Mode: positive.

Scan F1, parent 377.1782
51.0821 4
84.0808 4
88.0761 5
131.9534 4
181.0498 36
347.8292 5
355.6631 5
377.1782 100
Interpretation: Fragments with one fitting formula: 88.0761 C4H10NO+, 84.0808 C5H10N+. Elutes at 110 s.

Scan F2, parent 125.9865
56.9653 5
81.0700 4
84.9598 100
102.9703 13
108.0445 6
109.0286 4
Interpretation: Likely calcium adduct ion: CaC3H4NO2+. (p = 0.65). Elutes at 110 s.

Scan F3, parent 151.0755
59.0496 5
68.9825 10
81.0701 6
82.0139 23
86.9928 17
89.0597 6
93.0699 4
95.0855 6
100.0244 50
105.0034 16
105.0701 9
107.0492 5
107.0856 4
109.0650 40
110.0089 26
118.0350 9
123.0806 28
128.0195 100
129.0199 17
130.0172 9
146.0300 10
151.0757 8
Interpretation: Composition C9H11O2+; not identified further. Some main peaks are unassigned, so the spectrum may be mixed. Elutes at 112 s.

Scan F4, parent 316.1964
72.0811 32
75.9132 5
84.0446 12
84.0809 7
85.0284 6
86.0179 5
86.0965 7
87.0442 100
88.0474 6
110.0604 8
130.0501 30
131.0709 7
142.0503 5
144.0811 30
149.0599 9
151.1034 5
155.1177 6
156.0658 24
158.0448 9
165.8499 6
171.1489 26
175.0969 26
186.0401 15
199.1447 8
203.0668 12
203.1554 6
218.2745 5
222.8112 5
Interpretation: Fragments with one fitting formula: 171.1489 C9H19N2O+, 155.1177 C8H15N2O+, 142.0503 C6H8NO3+, 131.0709 C6H11O3+, 110.0604 C6H8NO+, 87.0442 C4H7O2+, 86.0965 C5H12N+, 85.0284 C4H5O2+, 84.0809 C5H10N+, 84.0446 C4H6NO+, 72.0811 C4H10N+. Elutes at 112 s.

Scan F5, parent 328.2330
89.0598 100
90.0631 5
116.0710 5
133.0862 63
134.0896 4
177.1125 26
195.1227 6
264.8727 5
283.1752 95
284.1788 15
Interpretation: Tentatively CCOCCOCCOCCOCCOCCOCCO (C14H30O7, [M+NH4]+). (p = 0.61). Elutes at 113 s.
Assigned peaks: 89.0598 C4H9O2+; 133.0862 C6H13O3+; 177.1125 C8H17O4+; 195.1227 C8H19O5+; 283.1752 C12H27O7+
Chance of each structure for C14H30O7 [M+NH4]+: 61% CCOCCOCCOCCOCCOCCOCCO; 39% other

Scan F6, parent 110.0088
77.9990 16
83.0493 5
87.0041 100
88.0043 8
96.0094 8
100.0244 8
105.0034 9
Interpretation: Likely magnesium adduct ion: MgC3H4NO2+. (p = 0.94). Elutes at 113 s.

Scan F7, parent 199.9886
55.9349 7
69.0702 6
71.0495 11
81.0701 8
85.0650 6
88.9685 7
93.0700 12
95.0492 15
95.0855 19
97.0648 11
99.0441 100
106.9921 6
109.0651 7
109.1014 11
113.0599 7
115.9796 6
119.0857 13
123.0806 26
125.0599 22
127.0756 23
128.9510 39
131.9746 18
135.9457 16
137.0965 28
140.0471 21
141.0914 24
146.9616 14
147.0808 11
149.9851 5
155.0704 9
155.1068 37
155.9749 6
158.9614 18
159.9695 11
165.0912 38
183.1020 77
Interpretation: Likely iron adduct ion: FeC5H8N2O3+. This scan alone may not settle the call. (p = 0.90). Elutes at 114 s.

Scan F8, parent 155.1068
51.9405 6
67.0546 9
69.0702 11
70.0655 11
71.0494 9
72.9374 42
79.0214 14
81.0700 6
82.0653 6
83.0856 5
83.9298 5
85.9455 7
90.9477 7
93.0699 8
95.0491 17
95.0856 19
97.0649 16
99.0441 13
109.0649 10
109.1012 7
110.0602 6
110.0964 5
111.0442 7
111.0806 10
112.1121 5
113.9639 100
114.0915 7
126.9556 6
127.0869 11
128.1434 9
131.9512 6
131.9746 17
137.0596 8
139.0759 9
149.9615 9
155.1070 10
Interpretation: Precursor loses C4H8 to 99.0441, C2H4O2 to 95.0856. Fragments with one fitting formula: 139.0759 C8H11O2+, 127.0869 C6H11N2O+, 114.0915 C6H12NO+, 111.0806 C7H11O+, 111.0442 C6H7O2+, 110.0602 C6H8NO+, 109.1012 C8H13+, 109.0649 C7H9O+, 99.0441 C5H7O2+, 97.0649 C6H9O+, 95.0856 C7H11+, 95.0491 C6H7O+, 93.0699 C7H9+, 83.0856 C6H11+, 82.0653 C5H8N+, 81.0700 C6H9+, 71.0494 C4H7O+, 69.0702 C5H9+, 67.0546 C5H7+. Elutes at 114 s.

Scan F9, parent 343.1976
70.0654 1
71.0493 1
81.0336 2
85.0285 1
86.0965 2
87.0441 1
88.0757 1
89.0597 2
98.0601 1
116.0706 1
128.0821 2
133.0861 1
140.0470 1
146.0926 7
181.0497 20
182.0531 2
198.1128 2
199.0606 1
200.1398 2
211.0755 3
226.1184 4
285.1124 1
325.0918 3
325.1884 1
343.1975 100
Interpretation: Tentatively Asn-Leu-Pro, CC(C)CC(NC(=O)C(N)CC(N)=O)C(=O)N1CCCC1C(=O)O or a related isomer (C15H26N4O5, [M+H]+). This scan alone may not settle the call. (p = 0.50). Elutes at 116 s.
Assigned peaks: 70.0654 C4H8N+; 71.0493 C4H7O+; 81.0336 C5H5O+; 85.0285 C4H5O2+; 86.0965 C5H12N+; 87.0441 C4H7O2+; 88.0757 C4H10NO+; 89.0597 C4H9O2+; 98.0601 C5H8NO+; 116.0706 C5H10NO2+; 128.0821 C5H10N3O+; 133.0861 C6H13O3+; 146.0926 C5H12N3O2+; 181.0497 C9H9O4+; 198.1128 C10H16NO3+; 199.0606 C9H11O5+; 200.1398 C9H18N3O2+; 226.1184 C10H16N3O3+; 325.1884 C15H25N4O4+; 343.1975 precursor
Chance of each structure for C15H26N4O5 [M+H]+: 22% Asn-Ile-Pro, CCC(C)C(NC(=O)C(N)CC(N)=O)C(=O)N1CCCC1C(=O)O; 7% Asn-Leu-Pro, CC(C)CC(NC(=O)C(N)CC(N)=O)C(=O)N1CCCC1C(=O)O; 71% other

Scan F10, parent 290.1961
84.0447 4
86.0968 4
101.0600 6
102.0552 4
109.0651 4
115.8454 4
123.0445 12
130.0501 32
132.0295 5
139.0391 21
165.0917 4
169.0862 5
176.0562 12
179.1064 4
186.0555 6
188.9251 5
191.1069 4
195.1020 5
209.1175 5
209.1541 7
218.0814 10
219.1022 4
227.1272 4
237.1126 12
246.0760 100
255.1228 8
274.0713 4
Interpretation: Ion formula probably C14H28NO5+. This scan alone may not settle the call. Some main peaks are unassigned, so the spectrum may be mixed. Elutes at 116 s.

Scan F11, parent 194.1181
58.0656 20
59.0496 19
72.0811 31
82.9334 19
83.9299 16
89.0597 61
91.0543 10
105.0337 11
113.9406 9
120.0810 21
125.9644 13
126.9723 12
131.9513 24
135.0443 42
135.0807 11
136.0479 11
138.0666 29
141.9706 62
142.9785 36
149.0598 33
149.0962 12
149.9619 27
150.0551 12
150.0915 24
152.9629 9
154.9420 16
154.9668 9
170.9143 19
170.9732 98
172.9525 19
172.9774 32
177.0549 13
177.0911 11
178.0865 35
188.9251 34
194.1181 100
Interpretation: Composition C11H16NO2+; not identified further. This scan alone may not settle the call. Elutes at 116 s.

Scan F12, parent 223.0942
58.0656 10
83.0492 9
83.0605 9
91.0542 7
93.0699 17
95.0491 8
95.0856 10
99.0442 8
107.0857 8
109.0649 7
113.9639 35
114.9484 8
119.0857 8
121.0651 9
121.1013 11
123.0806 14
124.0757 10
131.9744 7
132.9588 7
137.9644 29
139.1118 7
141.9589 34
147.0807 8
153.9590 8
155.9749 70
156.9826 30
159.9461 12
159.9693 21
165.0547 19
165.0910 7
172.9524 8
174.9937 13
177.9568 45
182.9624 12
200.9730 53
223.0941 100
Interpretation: Composition C10H16NaO4+; not identified further. This ion alone may not settle the call. Some main peaks are unassigned, so the spectrum may be mixed. Elutes at 117 s.

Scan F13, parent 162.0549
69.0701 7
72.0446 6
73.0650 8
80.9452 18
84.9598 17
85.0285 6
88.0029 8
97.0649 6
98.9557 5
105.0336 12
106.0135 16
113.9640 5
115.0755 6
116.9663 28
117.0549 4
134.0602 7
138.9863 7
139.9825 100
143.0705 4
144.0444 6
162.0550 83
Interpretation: Ion formula probably C9H8NO2+. May be an in-source fragment. Some main peaks are unassigned, so the spectrum may be mixed. Elutes at 118 s.

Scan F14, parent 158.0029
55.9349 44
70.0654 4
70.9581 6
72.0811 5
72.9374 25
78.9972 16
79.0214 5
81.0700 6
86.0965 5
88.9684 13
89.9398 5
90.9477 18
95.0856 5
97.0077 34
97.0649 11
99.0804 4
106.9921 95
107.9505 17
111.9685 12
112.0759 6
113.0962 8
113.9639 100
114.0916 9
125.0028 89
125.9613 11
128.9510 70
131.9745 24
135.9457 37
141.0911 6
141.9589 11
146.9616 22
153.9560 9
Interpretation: Likely iron adduct ion: FeC5H10O2+. (p = 0.97). Elutes at 120 s.

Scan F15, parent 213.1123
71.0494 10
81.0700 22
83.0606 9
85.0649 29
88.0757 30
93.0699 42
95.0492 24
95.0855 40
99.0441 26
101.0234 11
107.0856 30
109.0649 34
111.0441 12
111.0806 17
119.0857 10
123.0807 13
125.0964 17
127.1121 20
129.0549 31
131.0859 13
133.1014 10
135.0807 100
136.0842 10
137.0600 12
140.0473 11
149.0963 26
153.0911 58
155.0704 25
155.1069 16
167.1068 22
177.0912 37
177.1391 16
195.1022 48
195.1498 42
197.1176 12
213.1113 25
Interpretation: Ion C11H17O4+, likely [M+H]+ of C11H16O4; structure open. (p = 0.75). Elutes at 120 s.
Assigned peaks: 71.0494 C4H7O+; 81.0700 C6H9+; 85.0649 C5H9O+; 93.0699 C7H9+; 95.0492 C6H7O+; 95.0855 C7H11+; 99.0441 C5H7O2+; 101.0234 C4H5O3+; 107.0856 C8H11+; 109.0649 C7H9O+; 111.0441 C6H7O2+; 111.0806 C7H11O+; 119.0857 C9H11+; 123.0807 C8H11O+; 125.0964 C8H13O+; 127.1121 C8H15O+; 129.0549 C6H9O3+; 131.0859 C10H11+; 133.1014 C10H13+; 135.0807 C9H11O+; 137.0600 C8H9O2+; 140.0473 C7H8O3+•; 149.0963 C10H13O+; 153.0911 C9H13O2+; 155.0704 C8H11O3+; 155.1069 C9H15O2+; 167.1068 C10H15O2+; 177.0912 C11H13O2+; 195.1022 C11H15O3+; 213.1113 precursor

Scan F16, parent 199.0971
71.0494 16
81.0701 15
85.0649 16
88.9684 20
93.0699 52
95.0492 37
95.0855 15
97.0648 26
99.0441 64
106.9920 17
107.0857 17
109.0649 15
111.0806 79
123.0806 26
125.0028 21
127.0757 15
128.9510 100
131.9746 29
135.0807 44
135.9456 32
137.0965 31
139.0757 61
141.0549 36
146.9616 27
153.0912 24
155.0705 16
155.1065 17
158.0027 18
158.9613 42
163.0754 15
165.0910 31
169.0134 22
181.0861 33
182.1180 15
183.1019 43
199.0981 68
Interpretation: Ion C10H15O4+, likely [M+H]+ of C10H14O4; structure open. (p = 0.74). Elutes at 121 s.
Assigned peaks: 71.0494 C4H7O+; 81.0701 C6H9+; 85.0649 C5H9O+; 93.0699 C7H9+; 95.0492 C6H7O+; 95.0855 C7H11+; 97.0648 C6H9O+; 99.0441 C5H7O2+; 107.0857 C8H11+; 109.0649 C7H9O+; 111.0806 C7H11O+; 123.0806 C8H11O+; 127.0757 C7H11O2+; 135.0807 C9H11O+; 137.0965 C9H13O+; 139.0757 C8H11O2+; 141.0549 C7H9O3+; 153.0912 C9H13O2+; 155.0705 C8H11O3+; 155.1065 C9H15O2+; 163.0754 C10H11O2+; 181.0861 C10H13O3+; 199.0981 precursor

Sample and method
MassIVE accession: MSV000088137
